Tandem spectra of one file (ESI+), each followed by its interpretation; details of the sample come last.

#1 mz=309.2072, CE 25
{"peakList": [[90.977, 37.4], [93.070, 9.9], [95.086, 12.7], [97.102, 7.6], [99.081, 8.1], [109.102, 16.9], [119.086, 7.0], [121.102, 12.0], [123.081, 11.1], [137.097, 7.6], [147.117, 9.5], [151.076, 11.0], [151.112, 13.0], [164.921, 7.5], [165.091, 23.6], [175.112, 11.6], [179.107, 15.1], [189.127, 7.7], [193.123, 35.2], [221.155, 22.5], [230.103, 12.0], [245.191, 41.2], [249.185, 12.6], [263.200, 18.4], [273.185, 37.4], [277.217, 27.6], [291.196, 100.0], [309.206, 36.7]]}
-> Ion formula C18H29O4+; adduct and structure open. It comes off at 292 s.

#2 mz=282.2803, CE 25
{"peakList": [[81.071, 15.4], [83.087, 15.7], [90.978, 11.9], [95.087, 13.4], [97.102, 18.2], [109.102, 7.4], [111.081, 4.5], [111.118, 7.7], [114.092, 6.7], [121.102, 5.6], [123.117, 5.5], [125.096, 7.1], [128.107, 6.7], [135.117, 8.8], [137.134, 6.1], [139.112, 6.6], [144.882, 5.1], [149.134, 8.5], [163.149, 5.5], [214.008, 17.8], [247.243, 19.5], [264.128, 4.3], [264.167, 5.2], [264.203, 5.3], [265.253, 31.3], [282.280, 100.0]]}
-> Ion formula C18H36NO+; adduct and structure open. (p = 1.00). It comes off at 292 s.
Annotated peaks: 81.071: C6H9+; 83.087: C6H11+ (C12H25NO lost); 95.087: C7H11+ (C11H25NO lost); 97.102: C7H13+ (C11H23NO lost); 109.102: C8H13+ (C10H23NO lost); 111.081: C7H11O+ (C11H25N lost); 111.118: C8H15+ (C10H21NO lost); 114.092: C6H12NO+ (C12H24 lost); 121.102: C9H13+ (C9H23NO lost); 123.117: C9H15+ (C9H21NO lost); 128.107: C7H14NO+ (C11H22 lost); 135.117: C10H15+ (C8H21NO lost); 137.134: C10H17+ (C8H19NO lost); 139.112: C9H15O+ (C9H21N lost); 149.134: C11H17+ (C7H19NO lost); 282.280: C18H36NO+ precursor

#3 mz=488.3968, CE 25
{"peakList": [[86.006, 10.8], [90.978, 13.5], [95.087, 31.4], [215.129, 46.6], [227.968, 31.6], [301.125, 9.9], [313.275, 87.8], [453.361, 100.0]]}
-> Tentative composition C27H54NO6+. It comes off at 292 s.
Annotated peaks: 95.087: C7H11+; 215.129: C11H19O4+; 313.275: C19H37O3+ (C8H17NO3 lost); 453.361: C27H49O5+ (H2O + NH3 lost)

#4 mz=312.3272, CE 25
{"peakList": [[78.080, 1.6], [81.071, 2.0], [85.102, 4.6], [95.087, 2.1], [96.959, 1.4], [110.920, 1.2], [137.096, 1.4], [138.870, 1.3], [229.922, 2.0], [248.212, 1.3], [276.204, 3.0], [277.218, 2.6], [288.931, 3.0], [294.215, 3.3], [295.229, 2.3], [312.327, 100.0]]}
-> Tentative composition C20H42NO+. The spectrum may be mixed. It comes off at 293 s.

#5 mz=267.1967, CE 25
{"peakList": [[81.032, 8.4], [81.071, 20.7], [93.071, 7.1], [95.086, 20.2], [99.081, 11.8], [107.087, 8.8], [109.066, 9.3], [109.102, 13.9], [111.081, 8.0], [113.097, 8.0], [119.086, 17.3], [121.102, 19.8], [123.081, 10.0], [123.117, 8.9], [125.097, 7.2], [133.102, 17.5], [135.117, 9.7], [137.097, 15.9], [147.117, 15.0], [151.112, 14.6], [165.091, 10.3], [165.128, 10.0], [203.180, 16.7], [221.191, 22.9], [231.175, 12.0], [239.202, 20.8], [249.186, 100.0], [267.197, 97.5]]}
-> Ion formula C16H27O3+; adduct and structure open. (p = 1.00). It comes off at 293 s.
Annotated peaks: 81.071: C6H9+ (C10H18O3 lost); 93.071: C7H9+ (C9H18O3 lost); 95.086: C7H11+ (C9H16O3 lost); 99.081: C6H11O+ (C10H16O2 lost); 107.087: C8H11+ (C8H16O3 lost); 109.066: C7H9O+ (C9H18O2 lost); 109.102: C8H13+ (C8H14O3 lost); 111.081: C7H11O+ (C9H16O2 lost); 113.097: C7H13O+ (C9H14O2 lost); 119.086: C9H11+ (C7H16O3 lost); 121.102: C9H13+ (C7H14O3 lost); 123.081: C8H11O+ (C8H16O2 lost); 123.117: C9H15+ (C7H12O3 lost); 125.097: C8H13O+ (C8H14O2 lost); 133.102: C10H13+ (C6H14O3 lost); 135.117: C10H15+ (C6H12O3 lost); 137.097: C9H13O+ (C7H14O2 lost); 147.117: C11H15+ (C5H12O3 lost); 151.112: C10H15O+ (C6H12O2 lost); 165.091: C10H13O2+ (C6H14O lost); 165.128: C11H17O+ (C5H10O2 lost); 203.180: C15H23+ (CH2O2 + H2O lost); 221.191: C15H25O+ (CH2O2 lost); 231.175: C16H23O+ (2 H2O lost); 239.202: C15H27O2+ (CO lost); 267.197: C16H27O3+ precursor

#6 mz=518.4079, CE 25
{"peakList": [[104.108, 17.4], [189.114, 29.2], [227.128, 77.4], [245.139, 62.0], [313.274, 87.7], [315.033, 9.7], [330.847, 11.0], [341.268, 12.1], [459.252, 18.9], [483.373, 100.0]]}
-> Tentative composition C28H56NO7+. It comes off at 293 s.
Annotated peaks: 189.114: C9H17O4+; 245.139: C12H21O5+; 483.373: C28H51O6+ (H2O + NH3 lost)

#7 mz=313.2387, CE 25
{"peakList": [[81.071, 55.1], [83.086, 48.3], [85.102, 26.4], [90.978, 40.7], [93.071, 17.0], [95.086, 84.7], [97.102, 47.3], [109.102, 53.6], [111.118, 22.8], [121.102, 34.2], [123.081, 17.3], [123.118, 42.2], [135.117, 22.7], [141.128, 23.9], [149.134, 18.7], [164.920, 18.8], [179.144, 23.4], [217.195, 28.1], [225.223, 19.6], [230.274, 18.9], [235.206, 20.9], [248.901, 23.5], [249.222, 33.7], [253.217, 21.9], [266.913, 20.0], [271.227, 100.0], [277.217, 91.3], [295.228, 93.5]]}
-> Ion formula C18H33O4+; adduct and structure open. (p = 0.99) The spectrum may be mixed. It comes off at 294 s.
Annotated peaks: 81.071: C6H9+; 83.086: C6H11+; 85.102: C6H13+; 93.071: C7H9+; 95.086: C7H11+; 97.102: C7H13+; 109.102: C8H13+; 111.118: C8H15+; 121.102: C9H13+ (C9H20O4 lost); 123.081: C8H11O+ (C10H22O3 lost); 123.118: C9H15+ (C9H18O4 lost); 135.117: C10H15+ (C8H18O4 lost); 141.128: C9H17O+ (C9H16O3 lost); 149.134: C11H17+ (C7H16O4 lost); 179.144: C12H19O+ (C6H14O3 lost); 225.223: C15H29O+ (C3H4O3 lost); 295.228: C18H31O3+ (H2O lost)

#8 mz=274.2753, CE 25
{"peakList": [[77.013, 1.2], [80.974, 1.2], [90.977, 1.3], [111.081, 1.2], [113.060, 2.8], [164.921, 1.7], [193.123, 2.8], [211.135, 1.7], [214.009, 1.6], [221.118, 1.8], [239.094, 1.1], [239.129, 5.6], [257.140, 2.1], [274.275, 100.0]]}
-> Tentative composition C16H36NO2+. It comes off at 294 s.

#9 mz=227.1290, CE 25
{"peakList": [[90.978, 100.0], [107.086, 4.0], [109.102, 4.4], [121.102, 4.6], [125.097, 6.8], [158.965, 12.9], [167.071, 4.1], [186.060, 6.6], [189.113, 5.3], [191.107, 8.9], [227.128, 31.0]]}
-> Tentative composition C12H19O4+. Some main peaks are unassigned, so the spectrum may be mixed. The spectrum may be mixed. It comes off at 294 s.

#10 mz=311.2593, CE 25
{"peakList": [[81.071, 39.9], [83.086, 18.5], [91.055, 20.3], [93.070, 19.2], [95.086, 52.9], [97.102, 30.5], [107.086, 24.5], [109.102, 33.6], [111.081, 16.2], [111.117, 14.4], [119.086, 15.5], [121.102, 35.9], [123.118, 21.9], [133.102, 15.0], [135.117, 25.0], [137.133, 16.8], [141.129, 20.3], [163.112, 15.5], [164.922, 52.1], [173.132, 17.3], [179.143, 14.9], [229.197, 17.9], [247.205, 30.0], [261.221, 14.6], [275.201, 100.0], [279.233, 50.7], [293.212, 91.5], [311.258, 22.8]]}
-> Ion formula C19H35O3+; adduct and structure open. A better scan would help confirm this. (p = 0.92) The spectrum may be mixed. It comes off at 294 s.
Annotated peaks: 81.071: C6H9+; 83.086: C6H11+; 91.055: C7H7+; 93.070: C7H9+; 95.086: C7H11+; 97.102: C7H13+; 107.086: C8H11+; 109.102: C8H13+; 111.081: C7H11O+; 111.117: C8H15+; 119.086: C9H11+ (C10H24O3 lost); 121.102: C9H13+ (C10H22O3 lost); 123.118: C9H15+ (C10H20O3 lost); 133.102: C10H13+ (C9H22O3 lost); 135.117: C10H15+ (C9H20O3 lost); 141.129: C9H17O+ (C10H18O2 lost); 163.112: C11H15O+ (C8H20O2 lost); 229.197: C17H25+ (C2H10O3 lost); 311.258: C19H35O3+ precursor

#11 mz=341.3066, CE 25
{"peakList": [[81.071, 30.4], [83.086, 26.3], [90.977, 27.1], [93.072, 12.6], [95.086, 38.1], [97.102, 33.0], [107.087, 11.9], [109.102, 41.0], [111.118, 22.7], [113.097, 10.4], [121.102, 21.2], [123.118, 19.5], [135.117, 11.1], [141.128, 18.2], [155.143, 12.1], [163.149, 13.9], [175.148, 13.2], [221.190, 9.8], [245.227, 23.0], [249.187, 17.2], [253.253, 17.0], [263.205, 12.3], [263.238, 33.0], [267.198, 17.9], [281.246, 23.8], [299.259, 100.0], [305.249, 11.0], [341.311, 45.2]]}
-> Likely formula C21H40O3 ([M+H]+, ion C21H41O3+). (p = 0.82). It comes off at 295 s.
Annotated peaks: 81.071: C6H9+; 83.086: C6H11+; 93.072: C7H9+; 95.086: C7H11+; 97.102: C7H13+; 107.087: C8H11+; 109.102: C8H13+; 111.118: C8H15+; 113.097: C7H13O+; 121.102: C9H13+; 123.118: C9H15+; 135.117: C10H15+; 141.128: C9H17O+; 155.143: C10H19O+ (C11H22O2 lost); 163.149: C12H19+ (C9H22O3 lost); 341.311: C21H41O3+ precursor

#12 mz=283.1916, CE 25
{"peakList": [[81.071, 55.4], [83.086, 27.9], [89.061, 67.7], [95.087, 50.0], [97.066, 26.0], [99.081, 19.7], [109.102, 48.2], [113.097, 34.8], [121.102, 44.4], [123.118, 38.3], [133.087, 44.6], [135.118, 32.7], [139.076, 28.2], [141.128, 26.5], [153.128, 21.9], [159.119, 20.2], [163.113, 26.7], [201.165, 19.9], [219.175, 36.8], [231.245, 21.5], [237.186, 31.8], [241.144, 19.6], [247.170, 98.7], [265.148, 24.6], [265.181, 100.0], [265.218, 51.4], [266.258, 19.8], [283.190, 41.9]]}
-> Likely formula C16H26O4 ([M+H]+, ion C16H27O4+). (p = 0.87) The spectrum may be mixed. It comes off at 295 s.
Annotated peaks: 81.071: C6H9+; 83.086: C6H11+; 95.087: C7H11+ (C9H16O4 lost); 97.066: C6H9O+ (C10H18O3 lost); 99.081: C6H11O+ (C10H16O3 lost); 109.102: C8H13+ (C8H14O4 lost); 113.097: C7H13O+ (C9H14O3 lost); 121.102: C9H13+ (C7H14O4 lost); 123.118: C9H15+ (C7H12O4 lost); 135.118: C10H15+ (C6H12O4 lost); 139.076: C8H11O2+ (C8H16O2 lost); 141.128: C9H17O+ (C7H10O3 lost); 153.128: C10H17O+ (C6H10O3 lost); 163.113: C11H15O+ (C5H12O3 lost); 201.165: C15H21+ (CH6O4 lost); 219.175: C15H23O+ (CH2O2 + H2O lost); 265.181: C16H25O3+ (H2O lost); 283.190: C16H27O4+ precursor

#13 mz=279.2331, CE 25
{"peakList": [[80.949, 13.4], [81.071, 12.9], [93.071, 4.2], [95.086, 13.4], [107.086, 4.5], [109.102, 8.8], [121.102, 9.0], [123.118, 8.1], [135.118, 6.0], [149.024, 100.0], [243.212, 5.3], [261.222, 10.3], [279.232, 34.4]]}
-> Ion formula C18H31O2+; adduct and structure open. Possibly formed in the source. The spectrum may be mixed. It comes off at 296 s.

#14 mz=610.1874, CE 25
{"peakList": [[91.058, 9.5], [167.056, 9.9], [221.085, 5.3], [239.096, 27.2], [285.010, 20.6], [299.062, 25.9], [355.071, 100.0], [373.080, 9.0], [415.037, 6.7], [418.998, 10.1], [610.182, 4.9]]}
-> Reads as siloxane background ion. (p = 0.95). It comes off at 296 s.

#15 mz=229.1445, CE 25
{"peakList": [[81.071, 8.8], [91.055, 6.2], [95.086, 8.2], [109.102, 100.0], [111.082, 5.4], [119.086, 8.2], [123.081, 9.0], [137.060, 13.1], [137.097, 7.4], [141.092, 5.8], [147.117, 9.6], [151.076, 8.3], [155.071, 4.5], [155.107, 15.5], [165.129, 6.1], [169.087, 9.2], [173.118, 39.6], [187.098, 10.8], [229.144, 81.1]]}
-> Tentative composition C12H21O4+. Possibly formed in the source. (p = 0.76). It comes off at 296 s.
Annotated peaks: 81.071: C6H9+ (C6H12O4 lost); 91.055: C7H7+ (C5H14O4 lost); 95.086: C7H11+ (C5H10O4 lost); 109.102: C8H13+ (C4H8O4 lost); 111.082: C7H11O+ (C5H10O3 lost); 119.086: C9H11+ (C3H10O4 lost); 123.081: C8H11O+ (C4H10O3 lost); 137.097: C9H13O+ (C3H8O3 lost); 141.092: C8H13O2+ (C4H8O2 lost); 151.076: C9H11O2+ (C3H10O2 lost); 155.071: C8H11O3+ (C4H10O lost); 155.107: C9H15O2+ (C3H6O2 lost); 165.129: C11H17O+ (CH2O2 + H2O lost); 169.087: C9H13O3+ (C3H8O lost); 173.118: C9H17O3+ (C3H4O lost); 187.098: C9H15O4+ (C3H6 lost); 229.144: C12H21O4+ precursor

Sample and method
Organism or sample type: Mus musculus
Acquired on: Thermo Q Exactive Plus Orbitrap
Study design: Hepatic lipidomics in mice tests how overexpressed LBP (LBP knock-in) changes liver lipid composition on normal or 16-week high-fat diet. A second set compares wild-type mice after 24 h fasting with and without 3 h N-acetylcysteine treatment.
This injection: material: liver; genotype: LBP overexpression knock-in (LBP KI/KI); treatment: normal diet; time: 16 weeks; method: positive mode, reversed phase C18
Data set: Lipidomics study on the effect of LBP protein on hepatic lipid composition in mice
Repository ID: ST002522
